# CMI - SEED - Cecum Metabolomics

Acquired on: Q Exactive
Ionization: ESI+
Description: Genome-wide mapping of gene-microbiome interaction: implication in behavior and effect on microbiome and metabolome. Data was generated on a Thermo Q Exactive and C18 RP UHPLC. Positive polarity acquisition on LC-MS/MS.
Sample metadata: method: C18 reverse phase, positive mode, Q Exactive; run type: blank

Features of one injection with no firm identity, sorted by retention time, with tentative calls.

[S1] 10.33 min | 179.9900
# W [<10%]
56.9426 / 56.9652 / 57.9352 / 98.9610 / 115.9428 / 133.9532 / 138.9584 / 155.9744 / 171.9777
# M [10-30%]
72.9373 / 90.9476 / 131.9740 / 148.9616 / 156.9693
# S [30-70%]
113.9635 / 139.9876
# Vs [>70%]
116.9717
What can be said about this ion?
Likely inorganic or metal-containing ion.

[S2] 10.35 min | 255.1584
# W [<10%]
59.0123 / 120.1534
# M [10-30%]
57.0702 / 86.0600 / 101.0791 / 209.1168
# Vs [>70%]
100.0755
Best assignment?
Ion formula C14H23O4+; adduct and structure open. A better scan would help confirm this.

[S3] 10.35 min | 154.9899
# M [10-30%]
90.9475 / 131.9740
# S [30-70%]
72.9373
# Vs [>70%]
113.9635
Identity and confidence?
Likely inorganic or metal-containing ion.

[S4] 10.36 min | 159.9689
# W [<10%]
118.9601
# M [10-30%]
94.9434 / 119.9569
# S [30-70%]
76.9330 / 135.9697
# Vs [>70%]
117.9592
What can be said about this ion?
Likely inorganic or metal-containing ion.

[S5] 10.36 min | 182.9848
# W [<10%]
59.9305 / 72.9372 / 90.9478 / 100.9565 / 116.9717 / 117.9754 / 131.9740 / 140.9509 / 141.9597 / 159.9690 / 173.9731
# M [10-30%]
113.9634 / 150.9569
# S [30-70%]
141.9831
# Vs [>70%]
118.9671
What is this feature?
Likely inorganic or metal-containing ion.

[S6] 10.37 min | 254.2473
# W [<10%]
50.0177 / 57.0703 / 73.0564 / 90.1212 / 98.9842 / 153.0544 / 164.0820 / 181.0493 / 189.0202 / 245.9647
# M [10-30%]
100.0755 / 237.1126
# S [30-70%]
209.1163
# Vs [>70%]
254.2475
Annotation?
Ion formula C16H32NO+; adduct and structure open. A better scan would help confirm this.

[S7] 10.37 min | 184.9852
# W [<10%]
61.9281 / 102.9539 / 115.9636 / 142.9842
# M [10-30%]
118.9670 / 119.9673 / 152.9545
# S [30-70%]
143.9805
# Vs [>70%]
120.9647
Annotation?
Likely inorganic or metal-containing ion.

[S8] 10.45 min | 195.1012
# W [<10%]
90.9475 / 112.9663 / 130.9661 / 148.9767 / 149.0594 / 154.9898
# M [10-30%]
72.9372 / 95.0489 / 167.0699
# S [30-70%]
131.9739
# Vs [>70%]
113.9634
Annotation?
Tentative composition C11H15O3+. Some main peaks are unassigned, so the spectrum may be mixed.

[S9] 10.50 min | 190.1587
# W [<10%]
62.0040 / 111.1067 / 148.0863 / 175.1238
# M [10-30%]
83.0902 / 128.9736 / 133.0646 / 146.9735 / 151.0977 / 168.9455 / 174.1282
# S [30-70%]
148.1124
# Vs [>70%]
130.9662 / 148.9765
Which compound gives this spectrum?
Ion formula C13H20N+; adduct and structure open. A better scan would help confirm this. Some main peaks are unassigned, so the spectrum may be mixed.

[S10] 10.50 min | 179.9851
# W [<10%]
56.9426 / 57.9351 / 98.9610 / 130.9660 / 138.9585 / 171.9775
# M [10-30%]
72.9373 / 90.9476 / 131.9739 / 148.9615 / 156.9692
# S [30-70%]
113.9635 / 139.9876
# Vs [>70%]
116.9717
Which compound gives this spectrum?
Reads as iron adduct ion (FeC5H6N3O+).

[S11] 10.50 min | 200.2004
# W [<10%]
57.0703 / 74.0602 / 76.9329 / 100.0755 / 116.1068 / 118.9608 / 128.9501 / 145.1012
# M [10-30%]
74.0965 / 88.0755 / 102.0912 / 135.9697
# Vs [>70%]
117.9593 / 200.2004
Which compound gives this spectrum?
Likely formula C12H25NO ([M+H]+, ion C12H26NO+).

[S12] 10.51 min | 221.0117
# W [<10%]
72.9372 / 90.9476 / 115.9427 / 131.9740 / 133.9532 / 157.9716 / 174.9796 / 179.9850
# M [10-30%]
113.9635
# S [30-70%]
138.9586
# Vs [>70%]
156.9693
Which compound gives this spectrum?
Likely inorganic or metal-containing ion.

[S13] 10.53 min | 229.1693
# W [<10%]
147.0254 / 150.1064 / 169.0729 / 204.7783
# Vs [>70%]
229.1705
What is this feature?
Tentative composition C15H21N2+. A better scan would help confirm this.

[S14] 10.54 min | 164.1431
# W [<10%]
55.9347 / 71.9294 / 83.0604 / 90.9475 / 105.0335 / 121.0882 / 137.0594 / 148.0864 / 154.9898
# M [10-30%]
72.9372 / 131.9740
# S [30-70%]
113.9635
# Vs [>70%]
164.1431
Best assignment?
Likely inorganic or metal-containing ion.

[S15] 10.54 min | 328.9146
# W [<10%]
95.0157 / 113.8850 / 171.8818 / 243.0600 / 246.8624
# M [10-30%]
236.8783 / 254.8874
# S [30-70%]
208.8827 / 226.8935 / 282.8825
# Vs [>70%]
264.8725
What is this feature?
Likely inorganic or metal-containing ion.

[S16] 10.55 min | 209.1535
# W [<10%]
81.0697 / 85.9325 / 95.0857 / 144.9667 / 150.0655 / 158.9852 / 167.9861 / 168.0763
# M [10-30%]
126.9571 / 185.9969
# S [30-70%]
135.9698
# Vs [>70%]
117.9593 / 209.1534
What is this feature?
Tentative composition C13H21O2+. This spectrum alone may not be enough to confirm it. Some main peaks are unassigned, so the spectrum may be mixed.

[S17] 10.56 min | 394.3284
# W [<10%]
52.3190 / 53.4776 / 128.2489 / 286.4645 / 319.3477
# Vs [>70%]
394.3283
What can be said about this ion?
Ion formula C22H45NNaO3+; adduct and structure open. Another ion of the same compound would help confirm this.

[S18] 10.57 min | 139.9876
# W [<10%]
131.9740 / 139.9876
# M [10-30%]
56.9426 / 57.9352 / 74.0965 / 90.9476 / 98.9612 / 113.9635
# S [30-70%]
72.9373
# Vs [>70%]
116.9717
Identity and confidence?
Likely inorganic or metal-containing ion.

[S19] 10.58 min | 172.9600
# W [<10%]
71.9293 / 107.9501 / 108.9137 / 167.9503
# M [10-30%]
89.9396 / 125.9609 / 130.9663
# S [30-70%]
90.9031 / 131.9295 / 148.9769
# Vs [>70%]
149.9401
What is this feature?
Likely inorganic or metal-containing ion.
